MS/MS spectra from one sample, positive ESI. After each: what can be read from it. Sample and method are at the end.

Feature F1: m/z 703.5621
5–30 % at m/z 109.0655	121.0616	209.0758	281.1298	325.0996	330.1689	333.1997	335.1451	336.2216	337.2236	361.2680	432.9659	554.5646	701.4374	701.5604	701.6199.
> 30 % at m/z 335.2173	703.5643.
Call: Tentative composition C45H76NaO4+. A better scan would help confirm this. Estimated probability 0.58. Retention time: 11.6 min.

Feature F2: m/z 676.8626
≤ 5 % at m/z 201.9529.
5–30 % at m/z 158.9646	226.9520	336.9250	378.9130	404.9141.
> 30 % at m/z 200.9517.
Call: Likely inorganic or metal-containing ion. Estimated probability 0.80. Retention time: 13.3 min.

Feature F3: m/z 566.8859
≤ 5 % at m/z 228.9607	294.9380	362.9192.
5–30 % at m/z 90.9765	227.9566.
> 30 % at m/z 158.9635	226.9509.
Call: Likely inorganic or metal-containing ion. Estimated probability 0.80. Retention time: 13.3 min.

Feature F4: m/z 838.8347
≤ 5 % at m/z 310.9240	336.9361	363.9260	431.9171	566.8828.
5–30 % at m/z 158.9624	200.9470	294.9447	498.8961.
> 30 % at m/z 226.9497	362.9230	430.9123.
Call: Probably not a sample metabolite as such: salt cluster ion, C12H8O20F6Na11+. Estimated probability 0.89. Retention time: 13.3 min.

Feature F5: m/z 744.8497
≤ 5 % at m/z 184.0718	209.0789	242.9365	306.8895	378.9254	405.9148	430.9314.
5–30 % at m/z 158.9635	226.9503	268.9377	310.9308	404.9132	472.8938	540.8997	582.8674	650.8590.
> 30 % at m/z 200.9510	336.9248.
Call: Probably not a sample metabolite as such: salt cluster ion, C8H13O22PNa11+. Estimated probability 0.62. Retention time: 13.3 min.

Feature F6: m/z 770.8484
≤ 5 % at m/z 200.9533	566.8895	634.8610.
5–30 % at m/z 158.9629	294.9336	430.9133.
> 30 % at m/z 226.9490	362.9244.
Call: Probably not a sample metabolite as such: salt cluster ion, C11H7O18F6Na10+. A better scan would help confirm this. Estimated probability 0.88. Retention time: 13.3 min.

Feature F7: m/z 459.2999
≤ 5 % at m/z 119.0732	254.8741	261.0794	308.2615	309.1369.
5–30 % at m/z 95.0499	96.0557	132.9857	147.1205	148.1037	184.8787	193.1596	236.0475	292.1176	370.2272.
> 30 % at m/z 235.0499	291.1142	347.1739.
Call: Tentative composition C28H44O3P+. This ion alone may not settle the call. Retention time: 9.7 min.

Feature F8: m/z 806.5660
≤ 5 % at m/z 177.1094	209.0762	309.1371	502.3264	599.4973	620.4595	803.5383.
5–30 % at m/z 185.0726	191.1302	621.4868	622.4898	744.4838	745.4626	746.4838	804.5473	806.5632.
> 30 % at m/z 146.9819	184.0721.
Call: Likely formula C46H80NO8P ([M+H]+, ion C46H81NO8P+). Class: Glycerophospholipids. Estimated probability 0.88. Retention time: 8.9 min.

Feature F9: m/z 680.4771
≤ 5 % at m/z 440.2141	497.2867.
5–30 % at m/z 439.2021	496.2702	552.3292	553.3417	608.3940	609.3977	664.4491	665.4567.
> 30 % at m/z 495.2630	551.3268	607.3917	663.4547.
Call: Precursor loses NH3 to 663.4547. Tentative composition C42H67NO4P+. Class: Organic phosphoric acids and derivatives. Estimated probability 0.86. Retention time: 12.1 min.

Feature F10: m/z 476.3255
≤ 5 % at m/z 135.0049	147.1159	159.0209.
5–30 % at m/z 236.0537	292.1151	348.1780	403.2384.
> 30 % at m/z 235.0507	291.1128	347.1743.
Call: Tentative composition C28H47NO3P+. Class: Benzene and substituted derivatives. Estimated probability 0.81. Retention time: 9.7 min.

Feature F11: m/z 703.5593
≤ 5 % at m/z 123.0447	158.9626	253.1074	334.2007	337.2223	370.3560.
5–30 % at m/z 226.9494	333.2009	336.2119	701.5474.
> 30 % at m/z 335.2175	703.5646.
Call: A weak lead: CE 18:2;O2, C45H76O4, [M+Na]+. A better scan would help confirm this. Estimated probability 0.52. Retention time: 11.0 min.

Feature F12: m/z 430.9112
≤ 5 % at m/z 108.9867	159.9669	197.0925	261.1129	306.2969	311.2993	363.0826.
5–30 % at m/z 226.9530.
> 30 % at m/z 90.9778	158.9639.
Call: Probably not a sample metabolite as such: salt cluster ion, C6H6O12Na7+. Estimated probability 0.84. Retention time: 13.3 min.

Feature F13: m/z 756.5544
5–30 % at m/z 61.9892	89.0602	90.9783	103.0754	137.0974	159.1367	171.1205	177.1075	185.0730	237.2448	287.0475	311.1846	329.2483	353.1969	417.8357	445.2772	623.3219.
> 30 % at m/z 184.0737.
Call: Likely formula C42H78NO8P ([M+H]+, ion C42H79NO8P+). Class: Glycerophospholipids. A better scan would help confirm this. Estimated probability 0.74. Retention time: 9.6 min.

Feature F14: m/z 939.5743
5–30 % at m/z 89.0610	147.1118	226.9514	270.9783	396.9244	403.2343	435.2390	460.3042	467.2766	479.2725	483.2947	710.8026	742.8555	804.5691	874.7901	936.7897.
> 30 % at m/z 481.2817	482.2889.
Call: [2M+Na]+ of C28H43O3P; best candidate, uncertain: bis(2,4-ditert-butylphenyl) hydrogen phosphite, CC(C)(C)c1ccc(OP(O)Oc2ccc(C(C)(C)C)cc2C(C)(C)C)c(C(C)(C)C)c1. Class: Benzene and substituted derivatives. This ion alone may not settle the call. Estimated probability 0.53. Retention time: 9.7 min.

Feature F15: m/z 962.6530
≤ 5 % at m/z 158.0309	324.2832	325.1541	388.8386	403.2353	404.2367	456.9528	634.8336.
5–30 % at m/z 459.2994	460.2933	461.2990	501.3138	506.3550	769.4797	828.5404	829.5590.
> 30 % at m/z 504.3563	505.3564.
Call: Tentative composition C58H94NO6P2+. This ion alone may not settle the call. Estimated probability 0.51. Retention time: 9.7 min.

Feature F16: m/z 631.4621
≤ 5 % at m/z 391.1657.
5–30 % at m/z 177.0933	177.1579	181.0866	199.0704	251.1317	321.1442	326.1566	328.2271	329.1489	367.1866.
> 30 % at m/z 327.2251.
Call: Tentative composition C40H64NaO4+. A better scan would help confirm this. Much of the strong signal is not assigned to this ion. Retention time: 8.9 min.

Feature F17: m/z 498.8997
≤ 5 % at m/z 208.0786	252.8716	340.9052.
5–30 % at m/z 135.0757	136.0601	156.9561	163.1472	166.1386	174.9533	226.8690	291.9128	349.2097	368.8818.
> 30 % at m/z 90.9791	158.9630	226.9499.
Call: Probably not a sample metabolite as such: salt cluster ion, C7H3O10F6Na6+. Estimated probability 0.96. Retention time: 13.2 min.

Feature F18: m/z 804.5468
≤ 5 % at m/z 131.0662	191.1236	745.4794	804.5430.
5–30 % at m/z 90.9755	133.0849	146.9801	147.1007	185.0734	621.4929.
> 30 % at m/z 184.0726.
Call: Likely formula C46H78NO8P ([M+H]+, ion C46H79NO8P+). Class: Glycerophospholipids. Estimated probability 0.76. Retention time: 9.1 min.

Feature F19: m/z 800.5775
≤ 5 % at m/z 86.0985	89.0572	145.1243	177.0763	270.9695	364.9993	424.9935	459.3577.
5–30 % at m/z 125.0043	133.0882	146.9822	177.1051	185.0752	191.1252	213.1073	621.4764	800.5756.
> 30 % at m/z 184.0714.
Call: Tentative composition C44H83NO9P+. A better scan would help confirm this. Retention time: 9.1 min.

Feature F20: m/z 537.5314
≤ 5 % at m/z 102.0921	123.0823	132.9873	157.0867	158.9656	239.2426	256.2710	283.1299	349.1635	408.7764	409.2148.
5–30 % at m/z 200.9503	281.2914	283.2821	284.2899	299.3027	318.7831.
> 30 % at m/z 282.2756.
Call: Ion formula C34H69N2O2+; adduct and structure open. A better scan would help confirm this. Much of the strong signal is not assigned to this ion. Retention time: 10.2 min.

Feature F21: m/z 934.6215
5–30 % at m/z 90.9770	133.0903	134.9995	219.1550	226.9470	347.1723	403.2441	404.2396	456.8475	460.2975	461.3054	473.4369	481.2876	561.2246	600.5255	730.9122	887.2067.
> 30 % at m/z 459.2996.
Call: [2M+NH4]+ of C28H43O3P; best candidate, uncertain: bis(2,4-ditert-butylphenyl) hydrogen phosphite, CC(C)(C)c1ccc(OP(O)Oc2ccc(C(C)(C)C)cc2C(C)(C)C)c(C(C)(C)C)c1. Class: Benzene and substituted derivatives. This ion alone may not settle the call. Estimated probability 0.50. Retention time: 9.7 min.

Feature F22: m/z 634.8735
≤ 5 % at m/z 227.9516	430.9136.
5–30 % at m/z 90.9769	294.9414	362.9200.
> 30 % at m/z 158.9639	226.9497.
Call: Likely inorganic or metal-containing ion. Estimated probability 0.80. Retention time: 13.3 min.

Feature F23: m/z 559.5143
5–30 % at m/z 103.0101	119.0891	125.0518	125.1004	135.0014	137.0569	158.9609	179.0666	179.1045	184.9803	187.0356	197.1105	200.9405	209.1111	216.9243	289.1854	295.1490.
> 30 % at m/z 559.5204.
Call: Tentative composition C34H68N2NaO2+. This ion alone may not settle the call. Retention time: 10.1 min.

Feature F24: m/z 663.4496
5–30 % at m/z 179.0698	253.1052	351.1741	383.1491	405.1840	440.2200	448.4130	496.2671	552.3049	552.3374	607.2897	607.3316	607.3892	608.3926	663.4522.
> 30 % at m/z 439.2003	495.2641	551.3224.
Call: Precursor loses C4H8 to 607.3892. Likely Tris(2,4-di-tert-butylphenyl)phosphate, CC(C)(C)c1ccc(OP(=O)(Oc2ccc(C(C)(C)C)cc2C(C)(C)C)Oc2ccc(C(C)(C)C)cc2C(C)(C)C)c(C(C)(C)C)c1 (C42H63O4P, [M+H]+). Retention time: 12.1 min.

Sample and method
Organism or sample type: Mus musculus
MS platform: maXis 4G
Study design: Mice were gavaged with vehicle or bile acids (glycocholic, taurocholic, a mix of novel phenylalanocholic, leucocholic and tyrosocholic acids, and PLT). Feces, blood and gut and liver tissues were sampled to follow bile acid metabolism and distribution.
Material: liver
Extract: methanol-water (7:3)
Treatment: vehicle
Dataset: Bile acids gavage experiment
Accession: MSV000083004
